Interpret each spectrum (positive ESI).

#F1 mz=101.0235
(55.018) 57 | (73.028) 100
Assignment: Ion formula C4H5O3+; adduct and structure open.
Ranked candidates: Succinic acid, O=C(O)CCC(=O)O as [M+H-H2O]+: 30%; Succinic anhydride, O=C1CCC(=O)O1 as [M+H]+: 6%; something else: 64%
Peak assignments: 55.018: C3H3O+; 73.028: C3H5O2+

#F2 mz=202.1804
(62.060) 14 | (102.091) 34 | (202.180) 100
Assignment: Tentatively 4-Hydroxy-1-(2-hydroxyethyl)-2,2,6,6-tetramethylpiperidine, CC1(C)CC(O)CC(C)(C)N1CCO (C11H23NO2, [M+H]+).
Ranked candidates for C11H23NO2 [M+H]+: 4-Hydroxy-1-(2-hydroxyethyl)-2,2,6,6-tetramethylpiperidine, CC1(C)CC(O)CC(C)(C)N1CCO: 70%; something else: 30%
Peak assignments: 62.060: C2H8NO+; 102.091: C5H12NO+; 202.180: C11H24NO2+ precursor

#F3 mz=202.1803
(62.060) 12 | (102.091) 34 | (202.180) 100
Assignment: Tentatively 4-Hydroxy-1-(2-hydroxyethyl)-2,2,6,6-tetramethylpiperidine, CC1(C)CC(O)CC(C)(C)N1CCO (C11H23NO2, [M+H]+).
Ranked candidates for C11H23NO2 [M+H]+: 4-Hydroxy-1-(2-hydroxyethyl)-2,2,6,6-tetramethylpiperidine, CC1(C)CC(O)CC(C)(C)N1CCO: 57%; something else: 43%
Peak assignments: 62.060: C2H8NO+; 102.091: C5H12NO+; 202.180: C11H24NO2+ precursor

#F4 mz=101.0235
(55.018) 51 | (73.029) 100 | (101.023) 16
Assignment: Ion formula C4H5O3+; adduct and structure open.
Ranked candidates: Succinic acid, O=C(O)CCC(=O)O as [M+H-H2O]+: 30%; Succinic anhydride, O=C1CCC(=O)O1 as [M+H]+: 6%; something else: 64%
Peak assignments: 55.018: C3H3O+; 73.029: C3H5O2+; 101.023: C4H5O3+ precursor

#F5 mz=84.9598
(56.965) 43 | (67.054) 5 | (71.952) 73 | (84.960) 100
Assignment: Likely inorganic or metal-containing ion.

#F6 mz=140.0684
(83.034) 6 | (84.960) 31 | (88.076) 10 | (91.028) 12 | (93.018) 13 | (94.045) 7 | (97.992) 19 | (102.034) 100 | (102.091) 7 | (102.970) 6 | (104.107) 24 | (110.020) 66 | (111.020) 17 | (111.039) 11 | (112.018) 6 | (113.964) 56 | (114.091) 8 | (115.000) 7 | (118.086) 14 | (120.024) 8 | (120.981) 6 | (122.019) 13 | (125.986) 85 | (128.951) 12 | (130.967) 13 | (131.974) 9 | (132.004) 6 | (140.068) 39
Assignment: No confident match or formula.

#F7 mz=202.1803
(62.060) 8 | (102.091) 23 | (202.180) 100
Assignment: Tentatively 4-Hydroxy-1-(2-hydroxyethyl)-2,2,6,6-tetramethylpiperidine, CC1(C)CC(O)CC(C)(C)N1CCO (C11H23NO2, [M+H]+).
Ranked candidates for C11H23NO2 [M+H]+: 4-Hydroxy-1-(2-hydroxyethyl)-2,2,6,6-tetramethylpiperidine, CC1(C)CC(O)CC(C)(C)N1CCO: 57%; something else: 43%
Peak assignments: 62.060: C2H8NO+; 102.091: C5H12NO+; 202.180: C11H24NO2+ precursor

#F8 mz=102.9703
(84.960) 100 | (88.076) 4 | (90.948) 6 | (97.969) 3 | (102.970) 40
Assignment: Likely inorganic or metal-containing ion.
